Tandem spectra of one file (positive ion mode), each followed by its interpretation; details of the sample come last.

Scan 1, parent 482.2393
# very strong, 70-100%
131.129 [C5H15N4+] 199.119 [C8H15N4O2+]
# strong, 30-70%
147.044 [C9H7O2+] 482.239 [C25H32N5O5+ precursor]
# medium, 10-30%
114.103 [C5H12N3+] 182.092 [C8H12N3O2+]
# weak, 0-10%
91.055 97.076 98.061 99.019 115.087 119.049 139.087 [C7H11N2O+] 140.070 [C7H10NO2+] 140.082 141.066 [C6H9N2O2+] 157.097 157.109 319.176 336.202
Result: Ion formula probably C25H32N5O5+. Estimated probability 0.51. Elutes at 365 s.

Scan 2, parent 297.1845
# very strong, 70-100%
297.186 [C20H25O2+ precursor]
# strong, 30-70%
105.070 [C8H9+] 171.117 [C13H15+] 183.117 [C14H15+] 232.928 237.164 [C18H21+] 250.938 251.180 [C19H23+] 261.165 [C20H21+] 279.175 [C20H23O+]
# medium, 10-30%
81.071 [C6H9+] 85.029 [C4H5O2+] 109.065 [C7H9O+] 129.070 [C10H9+] 131.086 [C10H11+] 133.102 143.086 [C11H11+] 155.085 [C12H11+] 157.102 [C12H13+] 167.086 [C13H11+] 169.101 [C13H13+] 195.117 [C15H15+] 204.934 209.132 [C16H17+] 214.918 219.117 [C17H15+] 235.149 [C18H19+] 237.128 [C17H17O+]
Result: The ion is C20H25O2+. Estimated probability 1.00. Elutes at 429 s.

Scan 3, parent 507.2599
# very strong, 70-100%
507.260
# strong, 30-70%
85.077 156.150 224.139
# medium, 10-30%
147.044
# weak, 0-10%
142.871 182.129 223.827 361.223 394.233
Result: By mass alone: 156.150 C8H18N3+, 85.077 C4H9N2+. Candidate ion formulas, none certain: C28H35N4O5+, score 0.26. Elutes at 362 s.

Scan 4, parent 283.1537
# very strong, 70-100%
125.096 [C8H13O+]
# strong, 30-70%
107.086 [C8H11+] 181.122 [C11H17O2+] 223.133 [C13H19O3+]
# medium, 10-30%
83.086 [C6H11+] 85.029 [C4H5O2+] 139.075 [C8H11O2+] 141.055 [C7H9O3+] 145.101 [C11H13+] 149.060 [C9H9O2+] 205.122 [C13H17O2+]
# weak, 0-10%
79.055 81.070 83.050 [C5H7O+] 95.086 97.029 99.044 119.086 121.101 123.081 125.060 135.117 139.112 [C9H15O+] 153.127 163.112 165.091 [C10H13O2+] 187.111 [C13H15O+] 283.153 [C15H23O5+ precursor]
Result: C15H23O5+; most likely C15H22O5 as [M+H]+. No structure assigned. Estimated probability 0.89. Elutes at 462 s.

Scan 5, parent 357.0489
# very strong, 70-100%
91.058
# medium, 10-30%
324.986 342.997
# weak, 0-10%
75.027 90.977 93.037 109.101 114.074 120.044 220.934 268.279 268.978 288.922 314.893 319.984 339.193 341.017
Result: Candidate ion formulas, none certain: C15H18ClN2O2S2+, score 0.14. Elutes at 491 s.

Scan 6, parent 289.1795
# very strong, 70-100%
90.977
# strong, 30-70%
149.060 [C9H9O2+] 220.934 289.180 [C18H25O3+ precursor]
# medium, 10-30%
79.055 [C6H7+] 81.071 [C6H9+] 107.050 [C7H7O+] 107.086 [C8H11+] 109.065 [C7H9O+] 121.102 125.096 [C8H13O+] 135.081 [C9H11O+] 145.101 [C11H13+] 149.096 [C10H13O+] 167.107 [C10H15O2+] 173.096 [C12H13O+] 187.112 [C13H15O+] 215.107 [C14H15O2+] 229.159 [C16H21O+] 247.169 [C16H23O2+] 271.168
# weak, 0-10%
95.086 [C7H11+] 105.070 [C8H9+] 119.086 [C9H11+] 123.081 [C8H11O+] 143.086 [C11H11+] 147.081 [C10H11O+] 233.117 [C14H17O3+]
Result: C18H25O3+; most likely C18H24O3 as [M+H]+. No structure assigned. Estimated probability 0.82. Elutes at 490 s.

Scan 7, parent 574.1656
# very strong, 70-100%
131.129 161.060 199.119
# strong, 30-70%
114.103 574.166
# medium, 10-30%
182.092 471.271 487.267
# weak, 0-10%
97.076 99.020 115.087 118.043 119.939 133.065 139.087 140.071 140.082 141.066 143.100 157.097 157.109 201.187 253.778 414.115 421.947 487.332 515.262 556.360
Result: By mass alone: 141.066 C6H9N2O2+, 140.071 C7H10NO2+, 139.087 C7H11N2O+, 131.129 C5H15N4+, 114.103 C5H12N3+. Elutes at 464 s.

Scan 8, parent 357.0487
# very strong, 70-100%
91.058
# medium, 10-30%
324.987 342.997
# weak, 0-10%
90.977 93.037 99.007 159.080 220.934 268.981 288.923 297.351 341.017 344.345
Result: Candidate ion formulas, none certain: C15H18ClN2O2S2+, score 0.15. Elutes at 461 s.

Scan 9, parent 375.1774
# very strong, 70-100%
375.176 [C19H28NaO6+ precursor]
# medium, 10-30%
109.101 [C8H13+]
# weak, 0-10%
91.058 95.050 [C6H7O+] 96.019 97.026 [C3H6NaO2+] 109.065 [C7H9O+] 113.022 [C3H6NaO3+] 127.112 [C8H15O+] 131.086 [C10H11+] 133.101 135.080 156.039 159.081 [C11H11O+] 161.096 [C11H13O+] 177.091 [C11H13O2+] 179.068 [C8H12NaO3+] 187.074 [C10H12NaO2+] 205.086 [C12H13O3+] 209.079 [C9H14NaO4+] 210.086 211.094 [C9H16NaO4+] 247.130 [C13H20NaO3+] 265.107 [C14H17O5+] 268.092 301.140 357.205 359.028
Result: Ion formula probably C19H28NaO6+. Estimated probability 0.59. Elutes at 458 s.

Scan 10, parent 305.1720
# very strong, 70-100%
305.172 [C16H26NaO4+ precursor]
# medium, 10-30%
287.162 [C16H24NaO3+]
# weak, 0-10%
81.070 [C6H9+] 93.071 [C7H9+] 95.086 [C7H11+] 105.070 [C8H9+] 107.086 [C8H11+] 108.045 109.065 [C7H9O+] 109.101 [C8H13+] 121.102 129.055 [C6H9O3+] 133.101 135.080 [C9H11O+] 139.076 [C8H11O2+] 145.101 [C11H13+] 149.133 [C11H17+] 150.091 157.101 [C12H13+] 159.116 [C12H15+] 171.117 [C13H15+] 175.112 [C12H15O+] 206.155 236.199 245.114 [C13H18NaO3+] 245.153 [C16H21O2+] 287.080 288.232
Result: Ion formula probably C16H26NaO4+. Estimated probability 0.77. Elutes at 460 s.

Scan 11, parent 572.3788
# very strong, 70-100%
536.358 [C30H50NO7+]
# strong, 30-70%
554.369 [C30H52NO8+]
# medium, 10-30%
236.149 [C10H22NO5+] 263.201 [C17H27O2+] 301.216 [C20H29O2+]
# weak, 0-10%
100.112 [C6H14N+] 105.070 113.857 144.102 [C7H14NO2+] 149.096 [C10H13O+] 151.111 162.112 163.112 165.091 175.111 177.915 319.226 418.277 433.293 572.380 [C30H54NO9+ precursor]
Result: Ion formula probably C30H54NO9+. Estimated probability 0.59. Elutes at 431 s.

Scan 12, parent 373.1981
# very strong, 70-100%
373.199 [C20H30NaO5+ precursor]
# medium, 10-30%
107.086 [C8H11+] 179.068 [C8H12NaO3+] 355.187
# weak, 0-10%
79.055 [C6H7+] 81.070 [C6H9+] 91.055 [C7H7+] 93.070 [C7H9+] 105.070 [C8H9+] 108.089 161.096 [C11H13O+] 190.085 320.194 337.180
Result: The ion is C20H30NaO5+. Likely class: Fatty Acyls. Estimated probability 0.98. Elutes at 418 s.

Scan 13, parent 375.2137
# very strong, 70-100%
375.215 [C20H32NaO5+ precursor]
# medium, 10-30%
109.101 [C8H13+]
# weak, 0-10%
91.058 95.050 [C6H7O+] 96.019 97.026 [C3H6NaO2+] 105.070 109.065 [C7H9O+] 113.021 [C3H6NaO3+] 121.026 131.086 [C10H11+] 156.039 159.080 [C11H11O+] 161.096 [C11H13O+] 177.091 [C11H13O2+] 179.068 [C8H12NaO3+] 187.075 205.086 [C12H13O3+] 209.079 [C9H14NaO4+] 210.086 211.094 [C9H16NaO4+] 247.130 265.104 268.092 357.205 [C20H30NaO4+] 359.029
Result: Ion formula probably C20H32NaO5+. This scan alone may not settle the call. Estimated probability 0.84. Elutes at 458 s.
Possible structures for C20H32O5 [M+Na]+ (probability): PGI2, CCCCCC(O)C=CC1C(O)CC2OC(=CCCCC(=O)O)CC21, p=0.19; none of these, p=0.81

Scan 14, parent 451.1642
# very strong, 70-100%
331.130
# strong, 30-70%
83.050 [C5H7O+] 165.031 [C5H10O4P+] 175.015 [C6H8O4P+] 377.091 387.193 395.102 [C15H25O8P2+] 433.155 [C19H31O7P2+] 451.164 [C19H33O8P2+ precursor]
# medium, 10-30%
117.010 147.021 [C5H8O3P+] 275.068 313.120 [C15H22O5P+] 321.029 [C11H15O7P2+]
# weak, 0-10%
80.949 89.104 93.037 135.021 [C4H8O3P+] 181.025 [C5H10O5P+] 227.047 [C10H12O4P+] 231.077 298.198 318.250 321.347 339.039 369.181
Result: Ion formula probably C19H33O8P2+. Estimated probability 0.61. Elutes at 481 s.

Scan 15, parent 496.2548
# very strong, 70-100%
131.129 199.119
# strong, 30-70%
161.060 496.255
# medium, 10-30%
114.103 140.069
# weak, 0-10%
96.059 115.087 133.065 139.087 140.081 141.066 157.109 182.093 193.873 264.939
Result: Ion formula probably C25H38NO9+. This scan alone may not settle the call. Elutes at 432 s.

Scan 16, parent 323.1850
# very strong, 70-100%
137.060 [C8H9O2+]
# medium, 10-30%
79.055 [C6H7+] 81.071 [C6H9+] 93.070 [C7H9+] 95.086 [C7H11+] 105.070 [C8H9+] 107.086 [C8H11+] 109.065 [C7H9O+] 111.044 [C6H7O2+] 119.086 [C9H11+] 121.101 133.101 135.080 [C9H11O+] 145.101 [C11H13+] 147.117 [C11H15+] 157.101 [C12H13+] 171.117 [C13H15+] 175.148 [C13H19+] 185.133 [C14H17+] 189.164 [C14H21+] 203.144 [C14H19O+] 213.164 [C16H21+] 231.174 [C16H23O+] 249.148 [C15H21O3+] 267.160 [C15H23O4+] 323.183 [C18H27O5+ precursor]
# weak, 0-10%
149.096 [C10H13O+] 161.096 [C11H13O+]
Result: C18H27O5+; most likely C18H26O5 as [M+H]+. No structure assigned. Estimated probability 0.83. Elutes at 480 s.

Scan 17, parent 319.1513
# very strong, 70-100%
319.152 [C16H24NaO5+ precursor]
# medium, 10-30%
107.086 [C8H11+] 195.062 [C8H12NaO4+]
# weak, 0-10%
79.055 [C6H7+] 80.948 81.070 [C6H9+] 91.055 [C7H7+] 93.070 [C7H9+] 95.086 [C7H11+] 105.070 [C8H9+] 109.102 [C8H13+] 117.070 [C9H9+] 119.086 [C9H11+] 129.055 [C6H9O3+] 129.070 [C10H9+] 143.086 [C11H11+] 145.065 [C10H9O+] 145.101 [C11H13+] 157.101 [C12H13+] 167.086 [C13H11+] 173.132 [C13H17+] 185.133 [C14H17+] 199.150 209.131 227.143 [C16H19O+] 245.154 [C16H21O2+] 301.142 [C16H22NaO4+] 301.178
Result: C16H24NaO5+; most likely C16H24O5 as [M+Na]+. No structure assigned. Estimated probability 0.76. Elutes at 381 s.

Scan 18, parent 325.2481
# very strong, 70-100%
273.185
# strong, 30-70%
175.112 [C12H15O+] 255.174 272.201 [C18H26NO+] 290.211 [C18H28NO2+] 291.195 325.247 [C18H33N2O3+ precursor]
# medium, 10-30%
81.070 [C6H9+] 93.070 [C7H9+] 95.086 [C7H11+] 105.070 [C8H9+] 107.086 [C8H11+] 121.101 131.086 [C10H11+] 133.101 135.117 [C10H15+] 145.101 [C11H13+] 147.117 [C11H15+] 159.117 [C12H15+] 161.096 [C11H13O+] 163.112 [C11H15O+] 171.117 [C13H15+] 189.127 213.164 [C16H21+] 227.180 [C17H23+] 237.163 245.190 [C17H25O+] 262.217 [C17H28NO+]
Result: Ion formula probably C18H33N2O3+. This spectrum alone may not be enough to confirm it. Estimated probability 0.63. Elutes at 405 s.

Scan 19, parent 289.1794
# very strong, 70-100%
90.977 289.180 [C18H25O3+ precursor]
# strong, 30-70%
220.935 233.117 [C14H17O3+]
# medium, 10-30%
109.065 [C7H9O+] 119.085 [C9H11+] 145.101 [C11H13+] 147.081 [C10H11O+] 159.117 [C12H15+] 173.096 [C12H13O+] 211.148 [C16H19+] 215.107 [C14H15O2+] 229.158 [C16H21O+] 271.170 [C18H23O2+]
# weak, 0-10%
81.070 [C6H9+] 105.070 [C8H9+] 123.081 [C8H11O+] 131.085 [C10H11+] 143.085 [C11H11+] 149.096 [C10H13O+] 161.096 [C11H13O+] 169.101 [C13H13+] 171.117 [C13H15+] 187.112 [C13H15O+] 189.091 [C12H13O2+] 191.106 [C12H15O2+] 203.107 [C13H15O2+] 213.127 [C15H17O+]
Result: The ion is C18H25O3+. Estimated probability 0.99. Elutes at 364 s.

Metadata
Source given for the study: environmental samples
Instrument: Q Exactive
Preparation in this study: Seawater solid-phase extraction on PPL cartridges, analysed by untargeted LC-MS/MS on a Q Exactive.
Extract: PPL solid-phase extraction
Material: coastal sea water DOM
Title: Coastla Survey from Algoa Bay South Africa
